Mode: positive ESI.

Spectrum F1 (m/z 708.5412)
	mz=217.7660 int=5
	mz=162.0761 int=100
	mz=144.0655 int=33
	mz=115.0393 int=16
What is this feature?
[M+H]+ of C41H73NO8; probably Bacteriohopanetetrol carbapseudopentose ether, CC(CCC(O)C(O)C(O)COC1C(N)C(O)C(O)C1(O)CO)C1CCC2(C)C1CCC1(C)C2CCC2C3(C)CCCC(C)(C)C3CCC21C or a near isomer. Retention 689 s.
Assigned peaks: 115.0393 C5H7O3+ | 144.0655 C6H10NO3+ | 162.0761 C6H12NO4+
Structure candidates for C41H73NO8 [M+H]+, most likely first: 12% CC(CCC(O)C(O)C(O)COC1OC(CN)C(O)C(O)C1O)C1CCC2(C)C1CCC1(C)C2CCC2C3(C)CCCC(C)(C)C3CCC21C | 9% Bacteriohopanetetrol glucosamine, CC(CCC(O)C(O)C(O)COC1OC(CO)C(O)C(O)C1N)C1CCC2(C)C1CCC1(C)C2CCC2C3(C)CCCC(C)(C)C3CCC21C | 5% Bacteriohopanetetrol carbapseudopentose ether, CC(CCC(O)C(O)C(O)COC1C(N)C(O)C(O)C1(O)CO)C1CCC2(C)C1CCC1(C)C2CCC2C3(C)CCCC(C)(C)C3CCC21C | 74% none of these

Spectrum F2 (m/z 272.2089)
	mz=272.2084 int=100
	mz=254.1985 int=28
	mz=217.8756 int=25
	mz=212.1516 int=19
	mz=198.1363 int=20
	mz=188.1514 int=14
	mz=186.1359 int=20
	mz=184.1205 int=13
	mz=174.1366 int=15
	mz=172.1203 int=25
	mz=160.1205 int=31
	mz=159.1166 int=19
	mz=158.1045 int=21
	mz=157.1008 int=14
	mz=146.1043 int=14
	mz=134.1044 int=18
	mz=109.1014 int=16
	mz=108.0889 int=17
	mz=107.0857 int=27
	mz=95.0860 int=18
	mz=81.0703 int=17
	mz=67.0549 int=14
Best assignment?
The ion is C19H27O+. The selected precursor is its M+1 isotope peak. Retention 695 s.

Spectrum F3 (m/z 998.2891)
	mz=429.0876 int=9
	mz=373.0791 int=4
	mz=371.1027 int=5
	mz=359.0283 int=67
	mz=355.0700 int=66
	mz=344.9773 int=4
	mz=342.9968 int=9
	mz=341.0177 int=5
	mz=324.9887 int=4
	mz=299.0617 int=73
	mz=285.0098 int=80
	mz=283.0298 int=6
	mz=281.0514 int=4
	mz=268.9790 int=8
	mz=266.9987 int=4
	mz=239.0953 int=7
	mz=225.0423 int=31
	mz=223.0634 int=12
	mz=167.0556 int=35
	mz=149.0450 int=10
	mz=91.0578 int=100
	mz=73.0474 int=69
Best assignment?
Likely siloxane background ion. Retention 696 s.

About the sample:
Sample origin: Synechocystis sp. PCC 6803 substr. GT-T
MS platform: Q Exactive HF
Study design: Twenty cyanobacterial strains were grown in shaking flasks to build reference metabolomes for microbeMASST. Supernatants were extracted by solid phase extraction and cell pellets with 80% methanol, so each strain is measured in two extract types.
Material: culture supernatant
Extract: solid phase extraction
Setting: shaking flask culture
Data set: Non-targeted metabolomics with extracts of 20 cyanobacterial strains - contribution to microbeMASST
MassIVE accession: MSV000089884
